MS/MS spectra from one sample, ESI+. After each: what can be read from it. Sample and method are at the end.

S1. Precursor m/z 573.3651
257.0296 100 C10H9O8+
183.0292 14 C8H7O5+
211.0242 13 C9H7O6+
165.0189 12 C8H5O4+
397.3474 7 C28H45O+
313.0913 6 C14H17O8+
167.0338 5 C8H7O4+
81.0701 4 C6H9+
139.0392 4 C7H7O3+
239.0199 4 C10H7O7+
95.0856 3
57.0706 3
71.0859 3
69.0704 3
193.0128 3
97.1011 3
145.1015 2
123.1173 2
272.8503 2
Result: Tentative composition C30H53O10+. Another ion of the same compound would help confirm this. (p = 0.63). Elutes at 6.9 min.

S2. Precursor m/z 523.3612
523.3607 100 C28H52NaO7+ precursor
211.0944 31 C9H16NaO4+
313.2742 11 C19H37O3+
267.1206 4 C12H20NaO5+
71.0859 4 C5H11+
57.0705 4 C4H9+
95.0856 3 C7H11+
85.1013 2 C6H13+
109.1015 2 C8H13+
81.0702 2 C6H9+
83.0859 2 C6H11+
57.0340 1 C3H5O+
125.0962 1 C8H13O+
97.1013 1
123.1168 1
189.1120 1
69.0702 1
59.0497 1
67.0546 1
93.0699 1
257.2477 1
239.2363 1
Result: Tentative composition C28H52NaO7+. Elutes at 6.8 min.

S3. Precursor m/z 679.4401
679.4401 100 C36H64NaO10+ precursor
87.0442 25 C4H7O2+
197.0790 21 C8H14NaO4+
59.0497 21 C3H7O+
423.1970 20
211.0938 17 C9H16NaO4+
505.3506 14 C28H50NaO6+
83.0858 13 C6H11+
227.1281 12 C12H19O4+
125.0962 11 C8H13O+
491.3360 11
111.0807 11 C7H11O+
57.0705 10 C4H9+
97.1012 8 C7H13+
189.1140 8
69.0704 8 C5H9+
85.1015 7 C6H13+
175.0969 7 C8H15O4+
213.1123 7 C11H17O4+
89.0600 7
71.0859 7 C5H11+
81.0701 7 C6H9+
107.0857 5 C8H11+
95.0855 5 C7H11+
67.0547 5 C5H7+
452.7915 4
313.8908 4
117.0913 4 C6H13O2+
57.0340 3 C3H5O+
198.1294 3
58.0839 3
54.9601 3
Result: Tentative composition C36H64NaO10+. Elutes at 7.0 min.

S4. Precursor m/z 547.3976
221.1153 100 C11H18NaO3+
108.0547 42
235.1306 31 C12H20NaO3+
337.2362 28 C18H34NaO4+
191.1405 21 C11H20NaO+
207.1000 21 C10H16NaO3+
250.1547 14
251.1622 13 C13H24NaO3+
149.0941 12 C8H14NaO+
282.1440 11
233.1526 9
393.2628 9
121.0629 8 C6H10NaO+
319.2260 7
123.0420 6 C5H8NaO2+
547.3915 5 C31H56NaO6+ precursor
81.0703 5 C6H9+
83.0106 4 C2H4NaO2+
95.0859 4
109.1017 4
107.0467 4
249.1469 3
135.1169 3
422.7859 3
89.0605 3
218.2098 3
133.0865 3
79.0544 3
83.0855 3
100.9925 3
188.0508 2
52.0061 2
Result: Tentative composition C31H56NaO6+. Another ion of the same compound would help confirm this. (p = 0.61). Elutes at 7.0 min.

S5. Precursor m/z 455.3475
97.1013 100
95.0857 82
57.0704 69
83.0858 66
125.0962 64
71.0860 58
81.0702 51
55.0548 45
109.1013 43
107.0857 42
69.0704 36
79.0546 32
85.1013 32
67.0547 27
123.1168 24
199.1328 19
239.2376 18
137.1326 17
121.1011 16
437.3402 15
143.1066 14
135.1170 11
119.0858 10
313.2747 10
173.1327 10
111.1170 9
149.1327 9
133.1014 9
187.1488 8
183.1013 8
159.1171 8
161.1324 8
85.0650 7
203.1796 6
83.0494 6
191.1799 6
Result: Small ions: 173.1327 C13H17+, 161.1324 C12H17+, 159.1171 C12H15+, 149.1327 C11H17+, 143.1066 C8H15O2+, 137.1326 C10H17+, 135.1170 C10H15+, 133.1014 C10H13+, 125.0962 C8H13O+, 123.1168 C9H15+, 121.1011 C9H13+, 119.0858 C9H11+, 111.1170 C8H15+, 109.1013 C8H13+, 107.0857 C8H11+, 97.1013 C7H13+, 95.0857 C7H11+, 85.1013 C6H13+, 85.0650 C5H9O+, 83.0858 C6H11+, 83.0494 C5H7O+, 81.0702 C6H9+, 79.0546 C6H7+, 71.0860 C5H11+, 69.0704 C5H9+, 67.0547 C5H7+, 57.0704 C4H9+, 55.0548 C4H7+. Elutes at 6.8 min.

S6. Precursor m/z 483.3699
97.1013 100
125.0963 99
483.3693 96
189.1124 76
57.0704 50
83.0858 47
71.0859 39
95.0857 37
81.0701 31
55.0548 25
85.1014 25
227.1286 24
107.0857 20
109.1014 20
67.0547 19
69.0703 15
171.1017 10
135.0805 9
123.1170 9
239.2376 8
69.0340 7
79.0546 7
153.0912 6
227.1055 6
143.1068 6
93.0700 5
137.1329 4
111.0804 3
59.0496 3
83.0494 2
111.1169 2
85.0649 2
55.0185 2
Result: Formula candidates: C28H51O6+ 0.53. The first would be C28H50O6 as [M+H]+. Assuming C28H51O6+: main product ions: 239.2376 C16H31O+, 227.1286 C12H19O4+, 189.1124 C9H17O4+, 171.1017 C9H15O3+, 153.0912 C9H13O2+, 143.1068 C8H15O2+, 135.0805 C9H11O+, 125.0963 C8H13O+, 123.1170 C9H15+, 109.1014 C8H13+, 107.0857 C8H11+, 97.1013 C7H13+, 95.0857 C7H11+, 93.0700 C7H9+, 85.1014 C6H13+, 83.0858 C6H11+, 81.0701 C6H9+, 79.0546 C6H7+, 71.0859 C5H11+, 69.0703 C5H9+, 69.0340 C4H5O+, 67.0547 C5H7+, 57.0704 C4H9+, 55.0548 C4H7+. Elutes at 6.8 min.

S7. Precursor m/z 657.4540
59.0497 100 C3H7O+
657.4574 45 C34H66NaO10+ precursor
117.0909 22 C6H13O2+
57.0341 11 C3H5O+
115.0757 8 C6H11O2+
233.1754 5 C12H25O4+
87.0443 4 C4H7O2+
220.8460 4
84.9380 4
51.9842 3
Result: C34H66NaO10+; most likely C34H66O10 as [M+Na]+. No structure assigned. Another ion of the same compound would help confirm this. (p = 0.77). Elutes at 6.7 min.

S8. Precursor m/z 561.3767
561.3748 100 C31H54NaO7+ precursor
249.1101 17 C12H18NaO4+
225.1098 12 C10H18NaO4+
81.0702 11 C6H9+
260.2378 11
411.3653 9
95.0853 7 C7H11+
67.0546 6 C5H7+
93.0699 5 C7H9+
109.1010 5 C8H13+
305.1341 5
261.2402 5
82.0652 4
59.0496 4 C3H7O+
221.1145 4 C11H18NaO3+
60.0448 4
281.1358 3 C13H22NaO5+
71.0859 3 C5H11+
69.0701 3 C5H9+
131.0857 2 C10H11+
386.8658 2
83.0857 2 C6H11+
119.0857 2 C9H11+
243.2117 2 C18H27+
526.1616 2
57.0703 2 C4H9+
145.1000 2
89.0600 2
123.1167 2 C9H15+
135.1174 2 C10H15+
56.0500 2
399.2066 2
121.1011 2 C9H13+
244.2139 2
85.1013 2 C6H13+
Result: Tentative composition C31H54NaO7+. Another ion of the same compound would help confirm this. (p = 0.84). Elutes at 7.0 min.

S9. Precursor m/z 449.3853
89.0599 100
133.0860 48
71.0860 37 C5H11+
57.0705 32 C4H9+
85.1015 23 C6H13+
239.1496 14 C10H23O6+
431.3511 11
97.1014 11 C7H13+
81.0702 11 C6H9+
97.0652 10 C6H9O+
69.0703 10 C5H9+
95.0858 9 C7H11+
73.0651 8 C4H9O+
93.0702 8 C7H9+
83.0859 8 C6H11+
177.1129 7
111.1171 7 C8H15+
121.1013 7 C9H13+
111.0444 6 C6H7O2+
55.0548 6 C4H7+
135.1169 6 C10H15+
255.2118 5
107.0860 5 C8H11+
91.0759 5 C4H11O2+
107.0706 5 C4H11O3+
413.3378 5
159.1163 5 C12H15+
67.0548 4 C5H7+
319.8419 4
145.1016 4 C11H13+
109.1016 4
73.9909 4
163.1131 4
151.0751 4
180.9840 4
Result: [M+H]+ of C25H52O6; a weak lead is CCCCCCCCCCCCCCCOCCOCCOCCOCCOCCO or something close to it. (p = 0.60). Elutes at 6.7 min.
Chance of each structure for C25H52O6 [M+H]+: CCCCCCCCCCCCCCCOCCOCCOCCOCCOCCO, p=60%; not listed, p=40%

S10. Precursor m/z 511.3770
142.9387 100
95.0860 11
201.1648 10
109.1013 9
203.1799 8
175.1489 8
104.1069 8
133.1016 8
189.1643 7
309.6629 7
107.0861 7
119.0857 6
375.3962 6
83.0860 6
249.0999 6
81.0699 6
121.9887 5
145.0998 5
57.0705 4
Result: Tentative composition C33H51O4+. A better scan would help confirm this. Much of the strong signal is not assigned to this ion. Elutes at 7.0 min.

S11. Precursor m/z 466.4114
89.0599 100
133.0862 48
71.0860 27 C5H11+
57.0705 22 C4H9+
85.1015 19 C6H13+
239.1500 18 C10H23O6+
449.3860 17 C25H53O6+ (loss of NH3)
407.3316 12
177.1130 8
294.3161 6
81.0700 6 C6H9+
163.1488 6 C12H19+
97.1015 6 C7H13+
95.0857 6 C7H11+
109.1013 6 C8H13+
149.1326 5 C11H17+
425.3418 5
111.1167 5 C8H15+
161.1327 5 C12H17+
117.0910 4 C6H13O2+
299.2942 4
59.0497 4
83.0860 4
201.1642 4
69.0703 4
73.0653 3
175.1485 3
189.1639 3
239.9480 3
107.0858 3
105.0703 3
193.2362 3
222.1120 3
80.9766 3
Result: [M+NH4]+ of C25H52O6; a weak lead is CCCCCCCCCCCCCCCOCCOCCOCCOCCOCCO or something close to it. (p = 0.54). Elutes at 6.7 min.
Chance of each structure for C25H52O6 [M+NH4]+: CCCCCCCCCCCCCCCOCCOCCOCCOCCOCCO, p=54%; not listed, p=46%

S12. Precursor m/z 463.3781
177.0913 100 C11H13O2+
445.3690 73 C29H49O3+ (loss of H2O)
179.0708 31 C10H11O3+
69.0703 28 C5H9+
403.3588 27 C27H47O2+ (loss of C2H4O2)
57.0705 26 C4H9+
139.0757 25 C8H11O2+
167.0705 25 C9H11O3+
137.0600 24 C8H9O2+
71.0860 22 C5H11+
97.1012 20 C7H13+
83.0859 19 C6H11+
427.3588 18 C29H47O2+ (loss of 2 H2O)
417.3769 18
463.3788 16 C29H51O4+ precursor
95.0857 16 C7H11+
81.0702 15 C6H9+
399.3656 14
165.0544 13 C9H9O3+
151.0757 13 C9H11O2+
111.1170 12 C8H15+
109.1014 12 C8H13+
193.0863 12 C11H13O3+
85.1015 11 C6H13+
107.0857 9 C8H11+
121.1011 9 C9H13+
165.0912 9 C10H13O2+
125.0600 8 C7H9O2+
181.0853 8 C10H13O3+
93.0702 7 C7H9+
149.0963 7 C10H13O+
189.1276 7 C13H17O+
135.1174 7 C10H15+
123.1171 7 C9H15+
189.0909 7 C12H13O2+
385.3478 6 C27H45O+ (loss of C2H6O3)
Result: C29H51O4+; most likely C29H50O4 as [M+H]+. No structure assigned. (p = 0.87). Elutes at 6.9 min.
Chance of each structure for C29H50O4 [M+H]+: CC1=C(C)C(=O)C2(CCC(C)(O)CCCC(C)CCCC(C)CCCC(C)C)OC2(C)C1=O, p=12%; Alpha-Tocospiro A, CC(=O)C1(O)C(C)=C(C)C(=O)C12CCC(C)(CCCC(C)CCCC(C)CCCC(C)C)O2, p=8%; CC1=C(CCC(C)(O)CCCC(C)CCCC(C)CCCC(C)C)C(=O)C2(C)OC2(C)C1=O, p=8%; CC(=O)C12OC(C)(CCCC(C)CCCC(C)CCCC(C)C)CCC1(O)C(=O)C(C)=C2C, p=6%; CC1=C(C)C(=O)C2(CCC(C)(CCCC(C)CCCC(C)CCCC(C)C)O2)C(C)(O)C1=O, p=4%; not listed, p=62%

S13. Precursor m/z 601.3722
199.0215 100 C6H8NaO6+
601.3649 23 C33H54NaO8+ precursor
181.0106 19 C6H6NaO5+
425.3365 7
95.0858 5 C7H11+
81.0707 4 C6H9+
429.2704 4
71.0860 4
240.9421 4
59.0497 4
55.0608 3
69.0765 3
57.9747 3
Result: C33H54NaO8+; most likely C33H54O8 as [M+Na]+. No structure assigned. (p = 0.81). Elutes at 7.0 min.
Chance of each structure for C33H54O8 [M+Na]+: CC(C)CC(=O)CC(C)C1CCC2C3CCC4CC(OC5OC(C(=O)O)C(O)C(O)C5O)CCC4(C)C3CCC12C, p=12%; not listed, p=88%

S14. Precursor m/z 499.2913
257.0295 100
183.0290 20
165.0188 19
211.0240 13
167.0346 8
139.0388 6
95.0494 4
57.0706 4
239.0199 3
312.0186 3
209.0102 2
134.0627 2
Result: Formula candidates: C26H43O9+ 0.81. Assuming C26H43O9+: main product ions: 257.0295 C10H9O8+, 211.0240 C9H7O6+, 183.0290 C8H7O5+, 167.0346 C8H7O4+, 165.0188 C8H5O4+, 139.0388 C7H7O3+, 95.0494 C6H7O+, 57.0706 C4H9+. Elutes at 6.9 min.

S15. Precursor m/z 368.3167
368.3160 100 C22H42NO3+ precursor
326.3059 23 C20H40NO2+ (loss of C2H2O)
60.0450 22 C2H6NO+
95.0856 11 C7H11+
81.0701 11 C6H9+
83.0858 11 C6H11+
69.0702 11 C5H9+
280.2643 10 C18H34NO+ (loss of C4H8O2)
109.1016 10 C8H13+
263.2385 8
142.1594 8 C9H20N+
97.1014 7 C7H13+
133.1015 6 C10H13+
245.2261 6
67.0548 5 C5H7+
57.0704 4 C4H9+
200.1645 4 C11H22NO2+
154.1225 4 C9H16NO+
322.2738 4 C20H36NO2+ (loss of C2H6O)
121.1012 4 C9H13+
161.1323 4 C12H17+
123.1169 4 C9H15+
147.1167 4 C11H15+
135.1165 4 C10H15+
93.0699 3 C7H9+
71.0859 3 C5H11+
55.0548 3 C4H7+
119.0856 3 C9H11+
111.1170 3 C8H15+
107.0855 3 C8H11+
137.0959 3 C9H13O+
137.1327 2 C10H17+
163.1484 2 C12H19+
149.1325 2 C11H17+
105.0701 2 C8H9+
179.1799 2 C13H23+
Result: Tentative composition C22H42NO3+. (p = 0.72). Elutes at 6.9 min.

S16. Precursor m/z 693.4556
693.4540 100 C37H66NaO10+ precursor
211.0944 61 C9H16NaO4+
505.3503 42 C28H50NaO6+
125.0963 31 C8H13O+
227.1281 28 C12H19O4+
437.2152 25 C21H34NaO8+
97.1014 23 C7H13+
189.1124 21 C9H17O4+
83.0857 9 C6H11+
57.0705 8 C4H9+
107.0858 8 C8H11+
71.0859 8 C5H11+
95.0855 8 C7H11+
249.1103 8 C12H18NaO4+
81.0702 7 C6H9+
67.0545 5 C5H7+
85.1014 5 C6H13+
55.0548 4 C4H7+
171.1016 4 C9H15O3+
483.3692 4 C28H51O6+
109.1010 4 C8H13+
69.0704 3 C5H9+
135.0802 3 C9H11O+
193.0827 3
153.0913 2
143.1065 2
93.0700 2
123.1168 2
69.0337 2
59.0496 2
580.0807 2
297.7431 2
238.7723 1
227.1059 1
117.0703 1
353.1293 1
Result: Tentative composition C37H66NaO10+. Elutes at 7.1 min.

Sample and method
Organism or sample type: Homo sapiens
Mass spectrometer: Q Exactive
Preparation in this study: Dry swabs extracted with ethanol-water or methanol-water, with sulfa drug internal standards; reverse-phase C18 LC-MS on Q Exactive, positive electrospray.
Extract: ethanol-water (9:1)
Time: day 24
Method: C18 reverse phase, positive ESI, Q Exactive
Treatment: bacteriophage therapy with antibiotics
Material: feces swab
Clinical group: Staphylococcus aureus device infection
Title: Bacteriophage
